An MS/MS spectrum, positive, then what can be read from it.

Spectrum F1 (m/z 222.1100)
58.0657 4 C3H8N+
73.0288 1
84.9598 5
117.0547 3 C5H9O3+
119.0493 2
160.0759 3 C10H10NO+ loss of C2H6O2
162.0912 6 C10H12NO+ loss of C2H4O2
176.1071 11 C11H14NO+ loss of CH2O2
178.1227 3 C11H16NO+ loss of CO2
204.1023 63 C12H14NO2+ loss of H2O
205.1049 5
222.1130 100 C12H16NO3+ (precursor)
Interpretation: Ion C12H16NO3+, likely [M+H]+ of C12H15NO3; structure open. Elutes at 1.3 min.

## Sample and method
Source given for the study: environmental samples
MS platform: Q Exactive
Preparation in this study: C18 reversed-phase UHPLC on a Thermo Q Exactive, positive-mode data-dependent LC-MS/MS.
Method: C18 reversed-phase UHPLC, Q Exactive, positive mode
Dataset: EMP 500 Metabolomics
MassIVE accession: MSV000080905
